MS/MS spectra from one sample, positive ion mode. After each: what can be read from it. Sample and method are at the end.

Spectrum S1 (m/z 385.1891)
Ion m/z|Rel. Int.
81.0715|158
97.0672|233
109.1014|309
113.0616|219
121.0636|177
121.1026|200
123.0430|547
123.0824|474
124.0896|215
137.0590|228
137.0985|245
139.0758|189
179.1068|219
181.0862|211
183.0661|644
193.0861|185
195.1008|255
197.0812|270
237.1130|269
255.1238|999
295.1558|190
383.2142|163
Fragments with one fitting formula: 121.1026 C9H13+, 109.1014 C8H13+. No formula scored well. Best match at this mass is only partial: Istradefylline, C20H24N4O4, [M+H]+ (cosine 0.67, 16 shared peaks). Retention time: 635 s.

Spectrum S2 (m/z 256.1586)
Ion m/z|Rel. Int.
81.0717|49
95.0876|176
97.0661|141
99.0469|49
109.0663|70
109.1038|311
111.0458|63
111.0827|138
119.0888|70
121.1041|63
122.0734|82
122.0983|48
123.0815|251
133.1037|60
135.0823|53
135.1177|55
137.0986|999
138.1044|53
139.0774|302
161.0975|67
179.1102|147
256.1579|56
Fragments with one fitting formula: 135.1177 C10H15+. No formula scored well. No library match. Retention time: 666 s.

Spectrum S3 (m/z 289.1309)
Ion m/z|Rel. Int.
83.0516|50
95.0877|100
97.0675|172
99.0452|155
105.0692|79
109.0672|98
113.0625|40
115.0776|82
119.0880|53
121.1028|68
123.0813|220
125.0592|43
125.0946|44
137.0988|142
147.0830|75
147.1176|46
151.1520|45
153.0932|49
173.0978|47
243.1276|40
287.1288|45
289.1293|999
Neutral losses: C6H12O6 to 109.0672. Fragments with one fitting formula: 147.1176 C11H15+, 123.0813 C8H11O+, 99.0452 C5H7O2+. No formula scored well. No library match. Retention time: 658 s.

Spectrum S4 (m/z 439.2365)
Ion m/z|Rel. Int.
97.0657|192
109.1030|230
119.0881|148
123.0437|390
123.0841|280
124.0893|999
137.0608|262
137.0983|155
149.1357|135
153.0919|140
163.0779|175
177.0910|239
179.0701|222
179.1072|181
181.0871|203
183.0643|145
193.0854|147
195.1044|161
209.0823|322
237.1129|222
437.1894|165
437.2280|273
Fragments with one fitting formula: 97.0657 C6H9O+. No formula scored well. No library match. Retention time: 688 s.

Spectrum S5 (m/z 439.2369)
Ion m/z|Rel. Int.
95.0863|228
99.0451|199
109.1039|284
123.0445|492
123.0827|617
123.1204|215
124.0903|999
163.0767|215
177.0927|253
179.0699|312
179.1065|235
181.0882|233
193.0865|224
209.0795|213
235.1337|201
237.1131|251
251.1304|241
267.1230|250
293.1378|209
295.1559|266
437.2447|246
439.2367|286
Fragments with one fitting formula: 99.0451 C5H7O2+, 95.0863 C7H11+. No formula scored well. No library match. Retention time: 670 s.

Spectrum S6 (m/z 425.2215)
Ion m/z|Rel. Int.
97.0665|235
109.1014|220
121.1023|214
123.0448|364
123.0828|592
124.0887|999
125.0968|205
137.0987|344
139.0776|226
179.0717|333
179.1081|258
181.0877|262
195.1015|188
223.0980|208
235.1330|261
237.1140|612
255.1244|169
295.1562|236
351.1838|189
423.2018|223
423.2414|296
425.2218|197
Fragments with one fitting formula: 121.1023 C9H13+, 109.1014 C8H13+. No formula scored well. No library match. Retention time: 677 s.

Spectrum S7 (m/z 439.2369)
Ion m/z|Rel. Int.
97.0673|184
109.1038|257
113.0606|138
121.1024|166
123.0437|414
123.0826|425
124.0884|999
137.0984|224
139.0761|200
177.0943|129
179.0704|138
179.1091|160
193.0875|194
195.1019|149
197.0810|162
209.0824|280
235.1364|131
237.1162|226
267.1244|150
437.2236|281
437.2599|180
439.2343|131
Fragments with one fitting formula: 121.1024 C9H13+, 113.0606 C6H9O2+. No formula scored well. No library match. Retention time: 685 s.

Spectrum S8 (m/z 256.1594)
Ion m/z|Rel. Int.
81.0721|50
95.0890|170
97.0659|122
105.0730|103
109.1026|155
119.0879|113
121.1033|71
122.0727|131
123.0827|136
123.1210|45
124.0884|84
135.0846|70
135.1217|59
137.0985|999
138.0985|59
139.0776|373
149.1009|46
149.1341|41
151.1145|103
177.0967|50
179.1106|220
Fragments with one fitting formula: 109.1026 C8H13+. No formula scored well. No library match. Retention time: 700 s.

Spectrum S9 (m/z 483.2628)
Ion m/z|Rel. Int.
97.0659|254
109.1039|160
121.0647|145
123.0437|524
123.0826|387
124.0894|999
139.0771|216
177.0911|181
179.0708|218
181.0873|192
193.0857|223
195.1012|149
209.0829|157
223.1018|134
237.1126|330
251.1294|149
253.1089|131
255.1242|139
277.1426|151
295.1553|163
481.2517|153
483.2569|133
Fragments with one fitting formula: 97.0659 C6H9O+. No formula scored well. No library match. Retention time: 670 s.

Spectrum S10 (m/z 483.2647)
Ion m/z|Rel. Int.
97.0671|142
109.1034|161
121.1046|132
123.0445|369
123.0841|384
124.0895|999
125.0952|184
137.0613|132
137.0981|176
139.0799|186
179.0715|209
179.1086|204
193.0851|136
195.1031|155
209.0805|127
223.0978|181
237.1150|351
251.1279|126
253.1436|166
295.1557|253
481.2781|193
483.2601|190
No formula scored well. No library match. Retention time: 702 s.

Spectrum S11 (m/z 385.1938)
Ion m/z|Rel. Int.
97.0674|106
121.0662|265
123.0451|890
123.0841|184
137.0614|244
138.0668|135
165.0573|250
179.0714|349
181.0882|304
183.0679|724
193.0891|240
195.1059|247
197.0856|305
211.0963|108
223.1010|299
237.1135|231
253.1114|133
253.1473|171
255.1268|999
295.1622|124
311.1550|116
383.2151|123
Fragments with one fitting formula: 123.0451 C7H7O2+, 121.0662 C8H9O+. No formula scored well. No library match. Retention time: 726 s.

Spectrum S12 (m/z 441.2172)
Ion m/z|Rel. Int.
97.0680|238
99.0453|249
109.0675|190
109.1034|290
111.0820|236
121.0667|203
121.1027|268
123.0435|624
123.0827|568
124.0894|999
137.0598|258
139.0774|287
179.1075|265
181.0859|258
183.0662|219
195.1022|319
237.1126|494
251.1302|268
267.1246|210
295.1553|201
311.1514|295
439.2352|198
Fragments with one fitting formula: 121.1027 C9H13+, 99.0453 C5H7O2+. No formula scored well. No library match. Retention time: 680 s.

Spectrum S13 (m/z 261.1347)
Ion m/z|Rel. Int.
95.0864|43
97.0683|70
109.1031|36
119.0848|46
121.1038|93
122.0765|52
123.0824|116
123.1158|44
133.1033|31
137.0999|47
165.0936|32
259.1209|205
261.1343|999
Ion formula probably C12H21O6+. A better scan would help confirm this. Retention time: 673 s.

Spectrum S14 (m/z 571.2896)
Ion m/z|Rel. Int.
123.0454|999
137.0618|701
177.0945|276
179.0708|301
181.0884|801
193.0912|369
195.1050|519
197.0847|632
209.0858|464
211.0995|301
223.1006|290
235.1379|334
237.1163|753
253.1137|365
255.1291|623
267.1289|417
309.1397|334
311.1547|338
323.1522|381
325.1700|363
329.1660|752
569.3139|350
Fragments with one fitting formula: 123.0454 C7H7O2+. No formula scored well. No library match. Retention time: 743 s.

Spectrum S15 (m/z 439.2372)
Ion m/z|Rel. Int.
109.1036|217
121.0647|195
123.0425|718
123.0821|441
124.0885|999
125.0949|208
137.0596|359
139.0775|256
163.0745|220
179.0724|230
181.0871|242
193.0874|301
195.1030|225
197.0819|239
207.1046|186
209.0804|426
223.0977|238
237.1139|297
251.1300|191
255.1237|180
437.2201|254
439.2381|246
No formula scored well. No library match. Retention time: 659 s.

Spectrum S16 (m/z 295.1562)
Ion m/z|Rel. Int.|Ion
95.0880|141|
97.0656|144|C6H9O+ loss of C10H14O4
107.0894|158|
109.0668|180|
109.1032|349|
119.0884|200|
123.0436|323|C7H7O2+ loss of C9H16O3
123.0831|550|
123.1188|180|
125.0608|171|C7H9O2+ loss of C9H14O3
137.0977|197|C9H13O+ loss of C7H10O4
149.0984|155|
159.1183|146|C12H15+ loss of C4H8O5
179.0712|729|C10H11O3+ loss of C6H12O2
181.0858|199|C10H13O3+ loss of C6H10O2
195.1015|140|C11H15O3+ loss of C5H8O2
207.1035|170|C12H15O3+ loss of C4H8O2
235.0973|164|C13H15O4+ loss of C3H8O
237.1136|999|C13H17O4+ loss of C3H6O
293.1371|171|
293.1742|165|
295.1542|320|precursor
Ion formula probably C16H23O5+. Possibly formed in the source. Retention time: 636 s.

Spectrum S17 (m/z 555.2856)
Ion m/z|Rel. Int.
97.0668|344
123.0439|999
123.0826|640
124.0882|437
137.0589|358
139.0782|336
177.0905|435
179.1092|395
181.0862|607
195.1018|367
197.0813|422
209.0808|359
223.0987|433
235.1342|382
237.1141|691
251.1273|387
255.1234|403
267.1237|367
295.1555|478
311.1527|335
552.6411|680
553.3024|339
No formula scored well. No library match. Retention time: 639 s.

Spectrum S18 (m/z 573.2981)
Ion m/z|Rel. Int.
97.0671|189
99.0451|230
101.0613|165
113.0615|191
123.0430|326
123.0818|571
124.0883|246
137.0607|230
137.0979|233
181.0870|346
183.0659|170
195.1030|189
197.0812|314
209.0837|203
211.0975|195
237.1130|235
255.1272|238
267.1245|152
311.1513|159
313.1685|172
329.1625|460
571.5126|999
Fragments with one fitting formula: 123.0818 C8H11O+, 99.0451 C5H7O2+. No formula scored well. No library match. Retention time: 655 s.

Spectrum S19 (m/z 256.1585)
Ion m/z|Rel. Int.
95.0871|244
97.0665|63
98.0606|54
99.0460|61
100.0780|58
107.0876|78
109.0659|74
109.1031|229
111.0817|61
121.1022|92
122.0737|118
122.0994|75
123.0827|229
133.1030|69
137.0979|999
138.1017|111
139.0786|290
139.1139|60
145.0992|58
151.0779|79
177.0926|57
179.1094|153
Fragments with one fitting formula: 121.1022 C9H13+. No formula scored well. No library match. Retention time: 668 s.

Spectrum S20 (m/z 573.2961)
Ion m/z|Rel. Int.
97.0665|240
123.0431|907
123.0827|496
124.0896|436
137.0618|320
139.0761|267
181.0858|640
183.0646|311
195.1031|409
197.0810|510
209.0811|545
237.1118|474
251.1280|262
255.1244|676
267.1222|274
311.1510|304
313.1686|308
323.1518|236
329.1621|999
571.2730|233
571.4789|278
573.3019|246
No formula scored well. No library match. Retention time: 641 s.

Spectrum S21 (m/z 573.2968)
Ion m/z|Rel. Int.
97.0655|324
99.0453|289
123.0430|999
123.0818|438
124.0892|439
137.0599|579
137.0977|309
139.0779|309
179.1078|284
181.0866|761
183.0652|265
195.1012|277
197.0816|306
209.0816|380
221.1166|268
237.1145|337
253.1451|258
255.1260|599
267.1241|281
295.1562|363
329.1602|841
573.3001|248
Fragments with one fitting formula: 123.0818 C8H11O+, 99.0453 C5H7O2+. No formula scored well. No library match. Retention time: 646 s.

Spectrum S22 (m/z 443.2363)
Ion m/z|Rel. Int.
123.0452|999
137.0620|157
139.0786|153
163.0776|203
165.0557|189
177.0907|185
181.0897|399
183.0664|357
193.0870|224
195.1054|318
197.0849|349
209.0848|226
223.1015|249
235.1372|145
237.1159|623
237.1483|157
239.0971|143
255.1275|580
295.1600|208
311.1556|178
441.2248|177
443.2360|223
Fragments with one fitting formula: 123.0452 C7H7O2+. No formula scored well. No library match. Retention time: 730 s.

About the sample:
Sample origin: Homo sapiens
Acquired on: maXis
Preparation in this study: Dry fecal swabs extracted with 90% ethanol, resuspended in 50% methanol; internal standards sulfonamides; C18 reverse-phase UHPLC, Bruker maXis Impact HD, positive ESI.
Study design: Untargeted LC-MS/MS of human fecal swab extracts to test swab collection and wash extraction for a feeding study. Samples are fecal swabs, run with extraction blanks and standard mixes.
Sample metadata: method: C18 RP-UHPLC, positive ESI, Bruker maXis Impact HD; extract: 90% ethanol, resuspended in 50% methanol; material: feces (swab extract)
Title: feeding study
